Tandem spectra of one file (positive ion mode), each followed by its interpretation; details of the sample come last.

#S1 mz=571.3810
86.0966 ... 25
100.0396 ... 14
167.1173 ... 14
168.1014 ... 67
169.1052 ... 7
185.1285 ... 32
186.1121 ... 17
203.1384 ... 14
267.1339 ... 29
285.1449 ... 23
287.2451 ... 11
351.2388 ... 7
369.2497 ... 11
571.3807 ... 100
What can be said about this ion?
[M+H]+ of C27H50N6O7, probably NCCCCCNC(=O)CCC(=O)NCCCCCNC(=O)CCC(=O)NCCCCCNC(=O)CCC(=O)O. Likely class: Fatty Acyls. Confidence 0.73. Eluted at 4.7 min.
Possible structures for C27H50N6O7 [M+H]+ (probability): NCCCCCNC(=O)CCC(=O)NCCCCCNC(=O)CCC(=O)NCCCCCNC(=O)CCC(=O)O: 0.73 | not listed: 0.27
Peaks: 571.3807 precursor | 369.2497 C18H33N4O4+ (*C(=O)CCC(=O)NCCCCCNC(=O)CCC(=O)NCCCCCN) | 287.2451 C14H31N4O2+ (*NCCCCCNC(=O)CCC(=O)NCCCCCN) | 203.1384 C9H19N2O3+ (*NCCCCCNC(=O)CCC(=O)O) | 186.1121 C9H16NO3+ (*CCCCCNC(=O)CCC(=O)O) | 185.1285 C9H17N2O2+ (*C(=O)CCC(=O)NCCCCCN) | 168.1014 C9H14NO2+ | 167.1173 C9H15N2O+ | 100.0396 C4H6NO2+ | 86.0966 C5H12N+ (*CCCCCN)

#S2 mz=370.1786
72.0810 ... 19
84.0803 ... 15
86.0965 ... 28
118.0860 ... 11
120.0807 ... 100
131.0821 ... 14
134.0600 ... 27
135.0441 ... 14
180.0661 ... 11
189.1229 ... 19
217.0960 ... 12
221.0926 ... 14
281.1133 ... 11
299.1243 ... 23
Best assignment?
Small ions: 120.0807 C8H10N+, 118.0860 C5H12NO2+, 86.0965 C5H12N+, 84.0803 C5H10N+, 72.0810 C4H10N+. Candidate ion formulas, none certain: C17H28N3O4S+ (79% of fragment height). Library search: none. Eluted at 4.9 min.

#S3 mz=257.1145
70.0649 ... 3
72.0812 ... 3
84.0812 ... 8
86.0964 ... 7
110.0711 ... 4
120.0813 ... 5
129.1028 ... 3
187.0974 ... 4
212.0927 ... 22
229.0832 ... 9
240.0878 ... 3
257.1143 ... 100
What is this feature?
Neutral losses: NH3 to 240.0878, C2H4 to 229.0832, CH3NO to 212.0927. Candidate ion formulas, none certain: C12H13N6O+ (100% of fragment height). If right, neutral C12H12N6O, [M+H]+. If C12H13N6O+: peaks explained: 240.0878 C12H10N5O+, 229.0832 C10H9N6O+, 212.0927 C11H10N5+, 187.0974 C10H11N4+, 120.0813 C8H10N+, 110.0711 C5H8N3+, 70.0649 C4H8N+. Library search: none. Eluted at 5.2 min.

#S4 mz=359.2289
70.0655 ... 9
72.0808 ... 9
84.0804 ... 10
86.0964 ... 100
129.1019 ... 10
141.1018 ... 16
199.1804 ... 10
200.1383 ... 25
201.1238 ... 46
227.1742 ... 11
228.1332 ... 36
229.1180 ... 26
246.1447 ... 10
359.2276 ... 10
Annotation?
[M+H]+ of C16H30N4O5; a weak lead is Asn-Leu-Ile, CCC(C)C(NC(=O)C(CC(C)C)NC(=O)C(N)CC(N)=O)C(=O)O or something close to it. Confidence 0.52. Eluted at 5.3 min.
Peaks: 359.2276 precursor | 246.1447 C10H20N3O4+ | 229.1180 C10H17N2O4+ | 228.1332 C10H18N3O3+ | 227.1742 C12H23N2O2+ | 201.1238 C9H17N2O3+ | 200.1383 C9H18N3O2+ | 199.1804 C11H23N2O+ | 141.1018 C7H13N2O+ | 129.1019 C6H13N2O+ | 86.0964 C5H12N+ | 84.0804 C5H10N+ | 72.0808 C4H10N+ | 70.0655 C4H8N+

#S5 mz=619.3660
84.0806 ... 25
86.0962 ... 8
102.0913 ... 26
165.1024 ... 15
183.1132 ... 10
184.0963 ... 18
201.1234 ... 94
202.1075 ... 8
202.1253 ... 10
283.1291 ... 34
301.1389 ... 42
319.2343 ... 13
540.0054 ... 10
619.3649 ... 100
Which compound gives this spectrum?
Ion C27H51N6O10+, likely [M+H]+ of C27H50N6O10; structure open. Confidence 0.98. Eluted at 5.4 min.
Possible structures for C27H50N6O10 [M+H]+ (probability): Desferrioxamine G1, NCCCCCN(O)C(=O)CCC(O)=NCCCCCN(O)C(=O)CCC(O)=NCCCCCN(O)C(=O)CCC(=O)O: 0.11 | not listed: 0.89
Peaks: 619.3649 precursor | 319.2343 C14H31N4O4+ | 301.1389 C13H21N2O6+ | 202.1075 C9H16NO4+ | 201.1234 C9H17N2O3+ | 184.0963 C9H14NO3+ | 183.1132 C9H15N2O2+ | 165.1024 C9H13N2O+ | 102.0913 C5H12NO+ | 86.0962 C5H12N+ | 84.0806 C5H10N+

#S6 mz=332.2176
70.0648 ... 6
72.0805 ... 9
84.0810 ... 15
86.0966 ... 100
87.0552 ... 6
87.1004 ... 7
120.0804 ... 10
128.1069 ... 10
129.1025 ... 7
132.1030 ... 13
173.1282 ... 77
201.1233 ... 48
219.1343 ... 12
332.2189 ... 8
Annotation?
[M+H]+ of C15H29N3O5; a weak lead is Leu-Ser-Ile, CCC(C)C(NC(=O)C(CO)NC(=O)C(N)CC(C)C)C(=O)O or something close to it. Confidence 0.51. Eluted at 5.5 min.
Possible structures for C15H29N3O5 [M+H]+ (probability): Ile-Ser-Ile, CCC(C)C(N)C(=O)NC(CO)C(=O)NC(C(=O)O)C(C)CC: 0.11 | Leu-Ser-Leu, CC(C)CC(N)C(=O)NC(CO)C(=O)NC(CC(C)C)C(=O)O: 0.06 | Ile-Ser-Leu, CCC(C)C(N)C(=O)NC(CO)C(=O)NC(CC(C)C)C(=O)O: 0.04 | Leu-Ser-Ile, CCC(C)C(NC(=O)C(CO)NC(=O)C(N)CC(C)C)C(=O)O: 0.04 | not listed: 0.75
Peaks: 332.2189 precursor | 219.1343 C9H19N2O4+ | 201.1233 C9H17N2O3+ | 173.1282 C8H17N2O2+ | 129.1025 C6H13N2O+ | 128.1069 C7H14NO+ | 120.0804 C8H10N+ | 87.0552 C3H7N2O+ | 86.0966 C5H12N+ | 84.0810 C5H10N+ | 72.0805 C4H10N+ | 70.0648 C4H8N+

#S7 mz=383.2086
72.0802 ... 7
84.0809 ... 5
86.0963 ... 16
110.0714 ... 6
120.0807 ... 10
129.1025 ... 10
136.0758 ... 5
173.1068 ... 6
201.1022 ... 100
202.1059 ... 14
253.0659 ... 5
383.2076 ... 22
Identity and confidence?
Small ions: 173.1068 C11H13N2+, 129.1025 C6H13N2O+, 120.0807 C8H10N+, 86.0963 C5H12N+, 84.0809 C5H10N+, 72.0802 C4H10N+. Candidate ion formulas, none certain: C21H27N4O3+ (94% of fragment height). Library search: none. Eluted at 5.5 min.

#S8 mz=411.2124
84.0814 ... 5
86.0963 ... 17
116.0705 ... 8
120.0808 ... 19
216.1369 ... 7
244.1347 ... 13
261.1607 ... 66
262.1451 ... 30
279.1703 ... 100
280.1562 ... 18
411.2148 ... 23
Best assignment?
Neutral losses: C5H8O4 to 279.1703. Small ions: 120.0808 C8H10N+, 116.0705 C5H10NO2+, 86.0963 C5H12N+, 84.0814 C5H10N+. No formula scored well. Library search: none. Eluted at 5.6 min.

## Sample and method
The study covers: Burkholderia thailandensis E264, Vibrio coralliilyticus, Pseudoalteromonas
Mass spectrometer: impact II
Preparation in this study: Ethyl acetate extraction of cultures (solid phase extraction C18 for Burkholderia); reverse phase C18 LC-MS on a Bruker impact II, positive electrospray; sulfadimethoxine internal standard.
Extract: dried (lyophilized) material
Material: bacterial culture from coral isolate
Keywords: microbeMAAST, Burkholderia, Virbrio
